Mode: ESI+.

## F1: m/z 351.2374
101.0601(100)[C5H9O2+] 333.1693(6) 287.1645(4) 333.2057(4) 315.1585(4) 107.0859(4)[C8H11+] 133.1014(4) 315.1957(4) 95.0861(4) 173.1323(3)
Call: Tentative composition C17H35O7+. This ion alone may not settle the call. RT = 429 s

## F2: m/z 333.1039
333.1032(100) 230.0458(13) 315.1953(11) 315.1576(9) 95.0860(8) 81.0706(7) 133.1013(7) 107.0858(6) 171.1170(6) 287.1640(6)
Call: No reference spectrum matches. No confident formula. Low-mass fragments fit 133.1013 C10H13+, 107.0858 C8H11+, 95.0860 C7H11+. RT = 435 s

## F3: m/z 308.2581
308.2575(100)[precursor] 240.1957(81)[C14H26NO2+ loss of C5H8] 104.0709(51)[C4H10NO2+] 116.0709(38)[C5H10NO2+ loss of C14H24] 238.1800(35)[C14H24NO2+ loss of C5H10] 172.1334(35)[C9H18NO2+ loss of C10H16] 170.1176(33)[C9H16NO2+ loss of C10H18] 273.1480(24) 290.1810(24) 291.1581(20)
Call: Tentative composition C19H34NO2+. RT = 421 s

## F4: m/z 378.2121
215.1275(100)[C11H19O4+ loss of C6H13NO4] 111.0442(18)[C6H7O2+] 129.0545(15)[C6H9O3+] 101.0600(10)[C5H9O2+] 147.0649(9)[C6H11O4+] 83.0496(3) 233.1379(3) 343.1756(2)
Call: Ion C17H32NO8+, likely [M+NH4]+ of C17H28O8; structure open. Likely class: Carboxylic acids and derivatives. RT = 434 s.
Structure candidates for C17H28O8 [M+NH4]+, most likely first: CC(C)(COC(=O)CCCCC(=O)O)COC(=O)CCCCC(=O)O: 30% | 6-[5-(5-carboxypentanoyloxy)pentoxy]-6-oxohexanoic acid, O=C(O)CCCCC(=O)OCCCCCOC(=O)CCCCC(=O)O: 10% | 6-[3-(5-carboxypentanoyloxy)pentoxy]-6-oxohexanoic acid, CCC(CCOC(=O)CCCCC(=O)O)OC(=O)CCCCC(=O)O: 7% | 6-[4-(5-carboxypentanoyloxy)pentoxy]-6-oxohexanoic acid, CC(CCCOC(=O)CCCCC(=O)O)OC(=O)CCCCC(=O)O: 4% | not listed: 49%

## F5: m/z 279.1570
279.1570(100)[precursor] 261.1476(18)[C14H22NaO3+ loss of H2O] 191.1409(18)[C11H20NaO+ loss of C3H4O3] 233.1527(7) 149.0234(6) 93.0704(6)[C7H9+ loss of C7H15NaO4] 173.1328(6)[C13H17+ loss of CH7NaO4] 107.0858(5)[C8H11+ loss of C6H13NaO4] 219.1378(5)[C14H19O2+ loss of H5NaO2] 121.1013(5)[C9H13+ loss of C5H11NaO4]
Call: Tentative composition C14H24NaO4+. This scan alone may not settle the call. RT = 420 s

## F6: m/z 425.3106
117.0913(100)[C6H13O2+] 175.1330(25)[C9H19O3+] 115.0759(13)[C6H11O2+] 233.1743(10)[C12H25O4+ loss of C9H20O4] 107.0861(9)[C8H11+] 390.1987(9) 372.1891(9) 121.1016(9)[C9H13+] 145.1010(9)[C11H13+] 123.0808(8)[C8H11O+]
Call: [M+H]+ of C21H44O8; probably PPG (7), CC(O)COC(C)COC(C)COC(C)COC(C)COC(C)COC(C)CO or a near isomer. Likely class: Organooxygen compounds. RT = 425 s.
Structure candidates for C21H44O8 [M+H]+, most likely first: PPG (7), CC(O)COC(C)COC(C)COC(C)COC(C)COC(C)COC(C)CO: 29% | CC(O)COCC(C)OCC(C)OCC(C)OCC(C)OCC(C)OCC(C)O: 5% | OCCCOCCCOCCCOCCCOCCCOCCCOCCCO: 4% | not listed: 62%

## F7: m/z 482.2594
217.1068(100)[C10H17O5+] 155.0703(84)[C8H11O3+] 187.0965(77)[C9H15O4+] 111.0444(44)[C6H7O2+] 173.0809(39)[C8H13O4+] 161.0809(28)[C7H13O4+] 143.0704(28)[C7H11O3+] 249.1331(26)[C11H21O6+] 115.0756(23)[C6H11O2+] 129.0547(21)[C6H9O3+]
Call: Ion C21H40NO11+, likely [M+NH4]+ of C21H36O11; structure open. RT = 432 s

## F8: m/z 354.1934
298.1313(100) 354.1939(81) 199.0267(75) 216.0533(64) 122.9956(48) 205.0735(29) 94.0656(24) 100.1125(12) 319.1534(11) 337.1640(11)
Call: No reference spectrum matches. Tentative formulas, best first: C18H29ClN3O2+, score 0.31. Losses from the precursor: C4H8 to 298.1313. Low-mass fragments fit 100.1125 C6H14N+, 94.0656 C6H8N+. RT = 433 s

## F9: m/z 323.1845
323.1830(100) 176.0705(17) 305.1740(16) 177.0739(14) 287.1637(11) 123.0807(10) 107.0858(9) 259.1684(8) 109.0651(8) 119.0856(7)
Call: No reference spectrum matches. No confident formula. Losses from the precursor: H2O to 305.1740, 2 H2O to 287.1637, CH2O2 + H2O to 259.1684. Low-mass fragments fit 123.0807 C8H11O+, 119.0856 C9H11+, 109.0651 C7H9O+, 107.0858 C8H11+. RT = 428 s

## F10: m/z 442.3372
117.0912(100)[C6H13O2+] 175.1329(40)[C9H19O3+] 233.1746(17)[C12H25O4+] 115.0756(15)[C6H11O2+] 425.3107(11)[C21H45O8+ loss of NH3] 99.0809(6)[C6H11O+] 251.1852(4)[C12H27O5+ loss of C9H21NO3] 101.0965(3) 291.2165(3) 97.0651(3)
Call: [M+NH4]+ of C21H44O8, probably PPG (7), CC(O)COC(C)COC(C)COC(C)COC(C)COC(C)COC(C)CO. Likely class: Organooxygen compounds. RT = 428 s.
Structure candidates for C21H44O8 [M+NH4]+, most likely first: PPG (7), CC(O)COC(C)COC(C)COC(C)COC(C)COC(C)COC(C)CO: 76% | CC(O)COCC(C)OCC(C)OCC(C)OCC(C)OCC(C)OCC(C)O: 4% | not listed: 20%

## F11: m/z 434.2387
145.0495(100)[C6H9O4+] 199.0964(31)[C10H15O4+] 217.1067(28)[C10H17O5+] 345.1547(15)[C16H25O8+ loss of C4H11NO] 111.0442(15)[C6H7O2+] 344.9771(14) 309.1323(12) 101.0601(12)[C5H9O2+] 129.0546(10)[C6H9O3+] 85.0290(9)[C4H5O2+]
Call: Ion C20H36NO9+, likely [M+NH4]+ of C20H32O9; structure open. RT = 434 s

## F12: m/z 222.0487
222.0488(100)[precursor] 97.1017(44)[C7H13+ loss of CH4BrNO] 83.0860(27)[C6H11+ loss of C2H6BrNO] 125.0962(25) 142.1228(11)[C8H16NO+ loss of HBr] 107.0857(8)[C8H11+ loss of H6BrNO] 204.0734(7) 86.0605(7)[C4H8NO+ loss of C4H9Br] 100.1123(7)[C6H14N+ loss of C2H3BrO] 100.0762(5)[C5H10NO+ loss of C3H7Br]
Call: Ion C8H17BrNO+, likely [M+H]+ of C8H16BrNO; structure open. Likely class: Fatty Acyls. RT = 420 s.
Structure candidates for C8H16BrNO [M+H]+, most likely first: 8-bromooctanamide, NC(=O)CCCCCCCBr: 50% | not listed: 50%

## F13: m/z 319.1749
101.0601(100)[C5H9O2+] 111.0444(22)[C6H7O2+] 129.0547(18)[C6H9O3+ loss of C9H18O4] 147.0652(11)[C6H11O4+ loss of C9H16O3] 247.1175(9)[C11H19O6+ loss of C4H8O] 301.2145(6) 83.0497(4)[C5H7O+] 301.1437(3) 109.1015(3) 161.0960(2)
Call: Ion C15H27O7+, likely [M+H]+ of C15H26O7; structure open. RT = 419 s.
Structure candidates for C15H26O7 [M+H]+, most likely first: 5-[6-(4-hydroxybutoxy)-6-oxohexanoyl]oxypentanoic acid, O=C(O)CCCCOC(=O)CCCCC(=O)OCCCCO: 14% | not listed: 86%

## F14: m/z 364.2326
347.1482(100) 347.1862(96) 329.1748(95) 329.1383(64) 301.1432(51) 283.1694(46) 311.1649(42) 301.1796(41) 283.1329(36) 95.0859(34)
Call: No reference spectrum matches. No confident formula. Low-mass fragments fit 95.0859 C7H11+. RT = 421 s

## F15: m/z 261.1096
261.1099(100)[precursor] 243.1382(13) 201.1278(8) 151.0754(8)[C9H11O2+ loss of C4H7NaO2] 243.1009(7) 95.0860(7)[C7H11+ loss of C6H7NaO4] 159.1169(6)[C12H15+ loss of CH3NaO4] 243.1756(6) 215.1433(5) 107.0860(5)[C8H11+ loss of C5H7NaO4]
Call: Ion C13H18NaO4+, likely [M+Na]+ of C13H18O4; structure open. RT = 440 s

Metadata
Source given for the study: environmental samples
Instrument: Q Exactive
Preparation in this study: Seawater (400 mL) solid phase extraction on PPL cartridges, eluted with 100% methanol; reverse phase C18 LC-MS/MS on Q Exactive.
Run details: extract: solid phase extraction (PPL), methanol elution; material: seawater dissolved organic matter; depth (m): 10; method: C18 reverse phase, Q Exactive; setting: reef
Study: DOM samples from Aruba 2019
Keywords: dissolved organic matter
MassIVE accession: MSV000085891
